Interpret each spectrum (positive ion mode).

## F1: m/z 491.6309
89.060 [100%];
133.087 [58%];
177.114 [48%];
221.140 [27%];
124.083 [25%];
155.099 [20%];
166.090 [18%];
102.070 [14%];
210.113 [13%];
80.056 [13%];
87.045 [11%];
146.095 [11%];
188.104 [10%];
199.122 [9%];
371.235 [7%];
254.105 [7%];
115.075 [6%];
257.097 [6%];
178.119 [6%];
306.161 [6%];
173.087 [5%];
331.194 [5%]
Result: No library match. Formula: undetermined. By mass alone: 146.095 C10H12N+, 89.060 C4H9O2+. Observed at 3.8 min.

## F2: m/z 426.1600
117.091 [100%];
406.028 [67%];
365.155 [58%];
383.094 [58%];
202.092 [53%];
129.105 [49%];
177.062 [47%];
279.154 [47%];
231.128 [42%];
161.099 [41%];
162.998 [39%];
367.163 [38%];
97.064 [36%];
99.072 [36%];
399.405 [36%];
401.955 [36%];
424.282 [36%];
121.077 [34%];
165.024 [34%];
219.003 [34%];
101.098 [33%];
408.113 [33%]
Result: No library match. Formula: undetermined. By mass alone: 117.091 C6H13O2+. Observed at 4.2 min.

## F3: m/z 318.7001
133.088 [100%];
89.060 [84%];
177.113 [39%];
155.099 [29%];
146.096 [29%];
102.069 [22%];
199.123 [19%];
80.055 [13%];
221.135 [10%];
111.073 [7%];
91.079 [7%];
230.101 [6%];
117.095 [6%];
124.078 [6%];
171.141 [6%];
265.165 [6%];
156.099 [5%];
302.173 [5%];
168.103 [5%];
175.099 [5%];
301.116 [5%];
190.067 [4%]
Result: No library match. Formula: undetermined. By mass alone: 89.060 C4H9O2+. Observed at 3.1 min.

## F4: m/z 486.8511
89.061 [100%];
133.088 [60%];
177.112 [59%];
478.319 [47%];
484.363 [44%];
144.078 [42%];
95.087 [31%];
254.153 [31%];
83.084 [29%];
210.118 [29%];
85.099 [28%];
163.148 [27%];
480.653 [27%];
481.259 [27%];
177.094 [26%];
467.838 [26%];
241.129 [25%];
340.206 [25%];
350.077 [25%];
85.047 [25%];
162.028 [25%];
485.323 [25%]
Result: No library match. Formula: undetermined. By mass alone: 163.148 C12H19+. Observed at 7.4 min.

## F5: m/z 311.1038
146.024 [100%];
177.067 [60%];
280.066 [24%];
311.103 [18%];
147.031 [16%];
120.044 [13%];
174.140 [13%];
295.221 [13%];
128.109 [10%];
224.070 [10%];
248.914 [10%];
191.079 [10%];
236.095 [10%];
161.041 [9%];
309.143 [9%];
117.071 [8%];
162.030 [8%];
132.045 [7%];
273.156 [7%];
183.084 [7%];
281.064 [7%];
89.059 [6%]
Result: [M+H]+ of C17H14N2O4; a weak lead is Cyclopenol, CN1C(=O)c2ccccc2N=C(O)C12OC2c1cccc(O)c1 or something close to it. Confidence 0.58. Observed at 3.1 min.
Fragment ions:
  120.044 C7H6NO+
  132.045 C8H6NO+
  147.031 C8H5NO2+•
  224.070 C14H10NO2+
  311.103 C17H15N2O4+ precursor
Structure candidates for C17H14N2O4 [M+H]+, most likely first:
  Cyclopenol, CN1C(=O)c2ccccc2N=C(O)C12OC2c1cccc(O)c1, p=0.43
  none of these, p=0.57

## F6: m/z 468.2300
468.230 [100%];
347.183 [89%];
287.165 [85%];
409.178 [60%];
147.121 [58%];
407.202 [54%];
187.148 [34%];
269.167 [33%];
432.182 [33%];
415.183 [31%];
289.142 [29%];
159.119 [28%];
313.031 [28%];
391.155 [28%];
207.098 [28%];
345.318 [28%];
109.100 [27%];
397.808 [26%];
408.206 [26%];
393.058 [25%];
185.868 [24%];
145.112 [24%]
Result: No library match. Formula: undetermined. By mass alone: 109.100 C8H13+. Observed at 5.0 min.

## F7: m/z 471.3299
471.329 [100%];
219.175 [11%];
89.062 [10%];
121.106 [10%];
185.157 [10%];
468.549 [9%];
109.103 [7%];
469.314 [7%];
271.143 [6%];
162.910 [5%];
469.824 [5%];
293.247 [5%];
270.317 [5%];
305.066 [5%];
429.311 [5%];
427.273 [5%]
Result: Ion formula probably C30H47O2S+. Observed at 9.0 min.

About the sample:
Source: Homo sapiens
Acquired on: maXis impact HD
Preparation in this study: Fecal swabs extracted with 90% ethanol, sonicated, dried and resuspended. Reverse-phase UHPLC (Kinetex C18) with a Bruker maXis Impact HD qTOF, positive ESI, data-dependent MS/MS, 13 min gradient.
Extract: 90% ethanol-water
Material: stool (fecal swab)
Method: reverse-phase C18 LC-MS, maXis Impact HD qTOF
Study: American Gut Phase 1 - Metabolomics
Tags: human, stool, fecal, metabolome
